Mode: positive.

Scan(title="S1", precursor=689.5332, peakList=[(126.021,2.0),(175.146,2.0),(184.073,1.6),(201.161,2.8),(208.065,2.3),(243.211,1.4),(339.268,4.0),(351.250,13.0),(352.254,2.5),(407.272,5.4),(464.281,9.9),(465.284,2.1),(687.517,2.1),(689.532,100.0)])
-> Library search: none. No formula scored well. Retention 9.2 min.

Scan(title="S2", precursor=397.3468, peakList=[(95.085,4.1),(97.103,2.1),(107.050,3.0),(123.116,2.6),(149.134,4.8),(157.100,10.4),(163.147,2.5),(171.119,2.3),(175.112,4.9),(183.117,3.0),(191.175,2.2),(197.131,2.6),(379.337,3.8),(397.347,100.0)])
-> The ion is C28H45O+. Retention 9.2 min.

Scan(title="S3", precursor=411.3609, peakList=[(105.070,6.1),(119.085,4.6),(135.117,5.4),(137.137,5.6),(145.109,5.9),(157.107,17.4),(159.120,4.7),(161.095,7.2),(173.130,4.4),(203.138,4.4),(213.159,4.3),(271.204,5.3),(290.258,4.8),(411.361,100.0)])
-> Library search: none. No formula scored well. Low-mass fragments fit 135.117 C10H15+, 119.085 C9H11+, 105.070 C8H9+. Retention 9.4 min.

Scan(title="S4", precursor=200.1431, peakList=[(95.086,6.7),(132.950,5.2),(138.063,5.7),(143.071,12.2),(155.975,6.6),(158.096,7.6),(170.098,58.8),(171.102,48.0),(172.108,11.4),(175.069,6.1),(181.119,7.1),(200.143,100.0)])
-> Best ion formula, uncertain: C14H18N+. This spectrum alone may not be enough to confirm it. Retention 9.4 min.

Scan(title="S5", precursor=782.6477, peakList=[(109.100,4.3),(184.073,26.6,"C9H12O4+•"),(224.238,5.9,"C15H30N+"),(236.238,100.0,"C16H30N+"),(237.242,18.9),(254.246,17.3),(264.269,22.3,"C18H34N+"),(265.269,4.6),(282.281,4.7),(335.235,4.2),(462.267,6.0),(602.588,15.7,"C40H76NO2+"),(603.591,8.4),(780.490,4.3)])
-> Likely formula C46H87NO8 ([M+H]+, ion C46H88NO8+). Likely class: Sphingolipids. Confidence 0.87. Retention 9.5 min.

Scan(title="S6", precursor=659.5211, peakList=[(95.089,5.2),(135.114,4.3),(239.230,3.8),(277.174,6.1),(277.205,4.1),(341.305,4.3,"C21H41O3+"),(377.265,100.0,"C21H38NaO4+"),(378.268,23.9),(403.295,3.7),(655.545,4.7),(656.545,10.1),(657.440,4.6),(657.528,7.5),(659.525,42.3,"C39H72NaO6+ (precursor)")])
-> Likely formula C39H72O6 ([M+Na]+, ion C39H72NaO6+). Confidence 0.77. Retention 9.6 min.

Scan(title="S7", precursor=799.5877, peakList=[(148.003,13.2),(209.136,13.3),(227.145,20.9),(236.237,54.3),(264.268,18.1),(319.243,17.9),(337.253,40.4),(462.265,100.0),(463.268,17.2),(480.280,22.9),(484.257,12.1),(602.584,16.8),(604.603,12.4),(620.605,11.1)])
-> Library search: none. No formula scored well. Retention 9.9 min.

Scan(title="S8", precursor=592.5654, peakList=[(149.101,7.1),(196.204,23.2),(208.206,100.0,"C14H26N+"),(209.210,15.6),(222.220,7.0),(226.216,15.4,"C14H28NO+"),(236.238,83.3,"C16H30N+"),(237.239,16.1),(254.250,7.8),(309.330,10.5),(310.311,28.5,"C20H40NO+"),(589.402,10.6),(589.433,9.7),(590.580,6.4)])
-> Probably Cer 38:2;O2, C38H73NO3, as [M+H]+. Confidence 0.77. Retention 9.9 min.

Scan(title="S9", precursor=200.1438, peakList=[(138.060,5.0),(143.072,25.9,"C10H9N+•"),(153.049,7.6),(157.090,10.9),(158.093,8.3),(170.096,58.3,"C12H12N+ loss of C2H6"),(171.104,39.8,"C12H13N+•"),(172.103,7.2),(175.060,5.9),(181.118,9.1),(200.143,100.0,"C14H18N+ (precursor)")])
-> Best ion formula, uncertain: C14H18N+. This spectrum alone may not be enough to confirm it. Confidence 0.71. Retention 9.9 min.

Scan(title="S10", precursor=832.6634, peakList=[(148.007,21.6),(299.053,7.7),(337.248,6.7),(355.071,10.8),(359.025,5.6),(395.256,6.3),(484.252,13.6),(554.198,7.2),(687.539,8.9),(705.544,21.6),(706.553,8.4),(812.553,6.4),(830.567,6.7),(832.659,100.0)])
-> The ion is C48H91NNaO8+. Another ion of the same compound would help confirm this. Retention 10.0 min.

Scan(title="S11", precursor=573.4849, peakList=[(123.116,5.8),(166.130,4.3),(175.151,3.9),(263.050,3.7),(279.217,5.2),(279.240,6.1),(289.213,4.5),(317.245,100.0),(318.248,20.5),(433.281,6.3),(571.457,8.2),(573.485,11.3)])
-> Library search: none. Ranked ion formulas (unconfirmed): C32H65N2O6+ 0.11. Retention 10.6 min.

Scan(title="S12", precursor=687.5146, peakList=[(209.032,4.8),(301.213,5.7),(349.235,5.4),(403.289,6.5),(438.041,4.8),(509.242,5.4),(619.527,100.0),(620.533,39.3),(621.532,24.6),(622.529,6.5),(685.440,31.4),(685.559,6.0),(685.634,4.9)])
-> Reads as inorganic or metal-containing ion. Confidence 0.80. Retention 10.8 min.

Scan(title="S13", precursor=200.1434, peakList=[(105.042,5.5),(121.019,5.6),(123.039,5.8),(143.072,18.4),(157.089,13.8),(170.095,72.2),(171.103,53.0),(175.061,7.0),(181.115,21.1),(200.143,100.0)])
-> Best ion formula, uncertain: C14H18N+. This spectrum alone may not be enough to confirm it. Retention 11.0 min.

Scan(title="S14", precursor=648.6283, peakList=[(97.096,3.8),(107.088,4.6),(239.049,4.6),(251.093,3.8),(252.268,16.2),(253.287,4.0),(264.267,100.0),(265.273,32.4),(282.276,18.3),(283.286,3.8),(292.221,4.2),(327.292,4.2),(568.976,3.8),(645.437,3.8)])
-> Best ion formula, uncertain: C42H82NO3+. This spectrum alone may not be enough to confirm it. Retention 11.4 min.

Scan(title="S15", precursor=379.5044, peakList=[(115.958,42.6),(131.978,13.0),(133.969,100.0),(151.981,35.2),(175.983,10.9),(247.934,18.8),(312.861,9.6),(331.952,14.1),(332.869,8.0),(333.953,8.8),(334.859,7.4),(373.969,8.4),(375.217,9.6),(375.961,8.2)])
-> Reads as inorganic or metal-containing ion. Confidence 0.65. Retention 12.5 min.

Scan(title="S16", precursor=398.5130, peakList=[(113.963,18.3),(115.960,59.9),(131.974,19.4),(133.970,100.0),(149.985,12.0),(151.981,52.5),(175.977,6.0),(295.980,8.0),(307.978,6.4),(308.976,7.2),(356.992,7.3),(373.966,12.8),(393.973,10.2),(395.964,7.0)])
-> Reads as inorganic or metal-containing ion. Confidence 0.80. Retention 12.8 min.

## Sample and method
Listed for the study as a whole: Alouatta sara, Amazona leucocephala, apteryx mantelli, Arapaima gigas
Instrument: maXis
Run details: extract: methanol, 6x diluted; method: Kinetex Polar C18, qTOF maXis, positive mode
Data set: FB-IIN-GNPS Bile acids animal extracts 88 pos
